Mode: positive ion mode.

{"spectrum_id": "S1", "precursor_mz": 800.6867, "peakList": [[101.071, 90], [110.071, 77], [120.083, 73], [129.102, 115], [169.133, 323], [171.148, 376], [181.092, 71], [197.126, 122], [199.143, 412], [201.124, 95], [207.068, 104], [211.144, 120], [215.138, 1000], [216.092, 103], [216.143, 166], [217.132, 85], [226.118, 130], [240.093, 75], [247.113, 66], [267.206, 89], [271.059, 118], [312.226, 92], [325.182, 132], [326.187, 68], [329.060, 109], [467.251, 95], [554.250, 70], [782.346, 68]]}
By mass alone: 101.071 C4H9N2O+. Formula: undetermined. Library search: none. RT = 301 s

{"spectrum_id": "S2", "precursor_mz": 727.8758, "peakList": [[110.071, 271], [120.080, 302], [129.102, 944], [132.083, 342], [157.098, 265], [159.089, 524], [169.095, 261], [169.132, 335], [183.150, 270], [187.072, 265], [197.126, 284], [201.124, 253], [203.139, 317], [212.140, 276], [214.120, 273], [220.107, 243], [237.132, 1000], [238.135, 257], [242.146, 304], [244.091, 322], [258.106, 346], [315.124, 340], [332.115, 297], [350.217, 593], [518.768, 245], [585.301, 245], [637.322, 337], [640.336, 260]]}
Formula: undetermined. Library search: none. RT = 304 s

{"spectrum_id": "S3", "precursor_mz": 1027.5551, "peakList": [[120.082, 61], [129.104, 61], [185.164, 42, "C10H21N2O+"], [187.108, 56, "C8H15N2O3+"], [213.159, 39], [226.118, 85], [233.126, 87], [257.127, 45, "C15H17N2O2+"], [261.121, 97], [323.206, 88], [351.201, 406], [352.207, 113], [354.176, 81], [368.158, 60], [372.186, 34], [450.274, 47], [462.265, 58], [465.211, 253], [466.214, 52], [467.218, 34], [563.352, 237], [564.359, 71], [611.328, 34], [718.342, 39], [815.407, 1000, "C41H67O12S2+"], [816.408, 438], [817.401, 55, "C39H65N2O12S2+"], [1027.557, 357, "C52H87N2O14S2+ (precursor)"]]}
Best ion formula, uncertain: C52H87N2O14S2+. Another ion of the same compound would help confirm this. RT = 306 s

{"spectrum_id": "S4", "precursor_mz": 431.2643, "peakList": [[130.065, 308, "C9H8N+"], [131.069, 57], [132.080, 194, "C9H10N+"], [141.102, 42, "C7H13N2O+"], [142.064, 76, "C10H8N+"], [143.118, 61, "C7H15N2O+"], [144.079, 200], [159.091, 1000, "C10H11N2+"], [160.094, 132], [168.080, 45, "C12H10N+"], [170.059, 476], [171.063, 89], [187.087, 364, "C11H11N2O+"], [188.092, 48], [196.110, 56], [198.127, 85, "C14H16N+"], [200.143, 360, "C14H18N+"], [201.143, 88], [210.125, 56], [227.153, 246, "C15H19N2+"], [245.186, 70, "C12H25N2O3+"], [255.149, 348, "C16H19N2O+"], [256.152, 119], [272.175, 441, "C16H22N3O+"], [273.179, 105], [283.142, 60, "C17H19N2O2+"], [300.172, 65], [414.235, 45, "C23H32N3O4+ loss of NH3"]]}
Tentatively CCC(C)C(NC(=O)C(N)Cc1c[nH]c2ccccc12)C(=O)NC(CC(C)C)C(=O)O or a related isomer (C23H34N4O4, [M+H]+). RT = 306 s.
Structure candidates for C23H34N4O4 [M+H]+, most likely first: CCC(C)C(NC(=O)C(N)Cc1c[nH]c2ccccc12)C(=O)NC(CC(C)C)C(=O)O: 0.13; CCC(C)C(NC(=O)C(CC(C)C)NC(=O)C(N)Cc1c[nH]c2ccccc12)C(=O)O: 0.11; CCC(C)C(NC(=O)C(NC(=O)C(N)Cc1c[nH]c2ccccc12)C(C)CC)C(=O)O: 0.09; CC(C)CC(NC(=O)C(CC(C)C)NC(=O)C(N)Cc1c[nH]c2ccccc12)C(=O)O: 0.09; other: 0.58

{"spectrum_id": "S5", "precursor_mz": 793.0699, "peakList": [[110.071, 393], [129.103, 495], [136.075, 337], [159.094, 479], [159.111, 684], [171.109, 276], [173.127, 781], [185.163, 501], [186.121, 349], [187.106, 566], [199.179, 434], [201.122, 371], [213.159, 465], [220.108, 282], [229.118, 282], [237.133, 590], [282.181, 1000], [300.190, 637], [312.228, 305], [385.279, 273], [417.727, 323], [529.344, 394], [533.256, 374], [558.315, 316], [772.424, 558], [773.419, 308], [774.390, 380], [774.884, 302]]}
By mass alone: 110.071 C5H8N3+. Formula: undetermined. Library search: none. RT = 308 s

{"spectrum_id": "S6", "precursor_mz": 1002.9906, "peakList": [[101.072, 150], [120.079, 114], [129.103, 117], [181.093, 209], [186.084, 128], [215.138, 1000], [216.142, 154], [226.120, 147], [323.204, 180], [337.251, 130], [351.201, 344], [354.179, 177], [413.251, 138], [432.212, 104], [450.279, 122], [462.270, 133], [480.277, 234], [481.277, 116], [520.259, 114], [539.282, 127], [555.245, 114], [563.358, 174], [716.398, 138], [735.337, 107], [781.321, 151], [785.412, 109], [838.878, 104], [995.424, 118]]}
Formula: undetermined. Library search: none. RT = 310 s

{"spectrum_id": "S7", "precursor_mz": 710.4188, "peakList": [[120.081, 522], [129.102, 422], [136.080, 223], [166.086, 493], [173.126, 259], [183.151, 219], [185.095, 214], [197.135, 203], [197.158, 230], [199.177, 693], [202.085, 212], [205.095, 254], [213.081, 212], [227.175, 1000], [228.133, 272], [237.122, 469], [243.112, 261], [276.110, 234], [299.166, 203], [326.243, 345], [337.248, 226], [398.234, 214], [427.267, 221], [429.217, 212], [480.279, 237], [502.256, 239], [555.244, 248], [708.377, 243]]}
Formula: undetermined. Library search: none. RT = 313 s

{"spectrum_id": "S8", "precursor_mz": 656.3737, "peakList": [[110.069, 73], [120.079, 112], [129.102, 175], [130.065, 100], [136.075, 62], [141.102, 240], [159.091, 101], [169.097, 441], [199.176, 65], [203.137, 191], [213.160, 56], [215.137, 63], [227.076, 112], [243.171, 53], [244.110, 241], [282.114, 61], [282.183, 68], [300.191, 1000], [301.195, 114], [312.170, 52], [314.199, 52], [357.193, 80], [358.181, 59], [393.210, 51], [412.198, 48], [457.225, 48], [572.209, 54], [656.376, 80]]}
By mass alone: 159.091 C10H11N2+, 130.065 C9H8N+. Formula: undetermined. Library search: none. RT = 319 s

{"spectrum_id": "S9", "precursor_mz": 1052.5232, "peakList": [[104.051, 371], [120.079, 210], [129.102, 426], [136.072, 204], [169.132, 530], [197.127, 367], [201.122, 233], [226.119, 493, "C10H21KNO2+"], [240.137, 226], [243.072, 281], [245.082, 238, "C14H13O4+"], [260.106, 506], [261.109, 268, "C10H22KO5+"], [314.206, 1000, "C21H30S+•"], [315.209, 375], [351.201, 465], [352.204, 236], [354.173, 397], [373.191, 507, "C24H30KO+"], [401.164, 184], [563.357, 532], [565.363, 241], [583.295, 197], [824.475, 206], [890.892, 255], [939.872, 191], [1046.003, 188], [1050.554, 196]]}
Best ion formula, uncertain: C52H87KNO14S2+. Another ion of the same compound would help confirm this. RT = 321 s

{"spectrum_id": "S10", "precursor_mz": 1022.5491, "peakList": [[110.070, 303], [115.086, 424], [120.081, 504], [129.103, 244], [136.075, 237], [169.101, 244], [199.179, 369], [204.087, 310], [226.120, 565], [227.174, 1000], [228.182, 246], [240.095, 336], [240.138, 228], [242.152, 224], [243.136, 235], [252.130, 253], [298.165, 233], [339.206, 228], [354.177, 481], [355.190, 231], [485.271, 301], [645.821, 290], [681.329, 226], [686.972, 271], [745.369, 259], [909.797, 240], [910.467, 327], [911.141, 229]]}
By mass alone: 169.101 C13H13+, 115.086 C5H11N2O+. Formula: undetermined. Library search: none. RT = 328 s

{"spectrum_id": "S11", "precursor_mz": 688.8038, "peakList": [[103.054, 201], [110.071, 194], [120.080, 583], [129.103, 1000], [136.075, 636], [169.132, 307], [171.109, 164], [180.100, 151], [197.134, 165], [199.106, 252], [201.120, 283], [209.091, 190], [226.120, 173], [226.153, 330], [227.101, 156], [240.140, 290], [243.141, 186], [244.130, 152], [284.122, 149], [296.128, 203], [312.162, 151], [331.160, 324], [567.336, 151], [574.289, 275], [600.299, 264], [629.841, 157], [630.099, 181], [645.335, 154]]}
By mass alone: 103.054 C8H7+. Formula: undetermined. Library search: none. RT = 332 s

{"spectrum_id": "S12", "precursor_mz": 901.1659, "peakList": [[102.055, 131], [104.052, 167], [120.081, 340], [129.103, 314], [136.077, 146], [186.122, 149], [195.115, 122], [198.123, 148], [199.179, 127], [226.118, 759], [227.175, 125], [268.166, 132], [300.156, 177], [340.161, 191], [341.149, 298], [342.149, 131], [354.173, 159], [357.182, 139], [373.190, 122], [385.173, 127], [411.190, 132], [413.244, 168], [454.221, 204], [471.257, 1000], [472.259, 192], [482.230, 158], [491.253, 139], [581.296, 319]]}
By mass alone: 102.055 C4H8NO2+. Formula: undetermined. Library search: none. RT = 334 s

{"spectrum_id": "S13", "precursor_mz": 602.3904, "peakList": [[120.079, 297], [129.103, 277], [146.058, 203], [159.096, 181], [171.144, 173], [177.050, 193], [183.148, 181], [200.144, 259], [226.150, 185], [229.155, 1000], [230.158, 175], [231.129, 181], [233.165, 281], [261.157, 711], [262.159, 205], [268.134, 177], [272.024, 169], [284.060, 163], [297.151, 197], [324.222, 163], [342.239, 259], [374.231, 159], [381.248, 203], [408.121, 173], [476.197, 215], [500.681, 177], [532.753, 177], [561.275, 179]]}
Formula: undetermined. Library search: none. RT = 334 s

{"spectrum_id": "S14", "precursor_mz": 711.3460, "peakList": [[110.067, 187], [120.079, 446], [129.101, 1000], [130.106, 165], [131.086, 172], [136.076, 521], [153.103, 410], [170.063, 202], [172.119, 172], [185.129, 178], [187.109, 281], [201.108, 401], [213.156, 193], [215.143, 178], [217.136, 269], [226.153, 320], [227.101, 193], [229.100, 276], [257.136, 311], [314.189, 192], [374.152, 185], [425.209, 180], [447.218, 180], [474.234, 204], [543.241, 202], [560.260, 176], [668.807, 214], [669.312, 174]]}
By mass alone: 153.103 C8H13N2O+, 136.076 C8H10NO+, 131.086 C10H11+. Formula: undetermined. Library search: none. RT = 338 s

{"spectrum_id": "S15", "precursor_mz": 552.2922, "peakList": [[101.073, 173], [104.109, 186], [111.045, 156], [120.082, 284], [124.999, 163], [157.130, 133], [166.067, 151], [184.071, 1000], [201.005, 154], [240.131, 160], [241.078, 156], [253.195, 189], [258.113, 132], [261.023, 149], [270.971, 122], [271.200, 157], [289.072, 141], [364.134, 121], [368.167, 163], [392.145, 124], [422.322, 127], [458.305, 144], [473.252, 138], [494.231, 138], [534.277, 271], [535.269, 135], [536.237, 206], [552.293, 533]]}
Formula: undetermined. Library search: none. RT = 339 s

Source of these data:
Species: Mus musculus
Mass spectrometer: maXis
Preparation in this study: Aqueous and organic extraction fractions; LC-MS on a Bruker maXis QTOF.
Extract: aqueous
Study: Mouse dataset
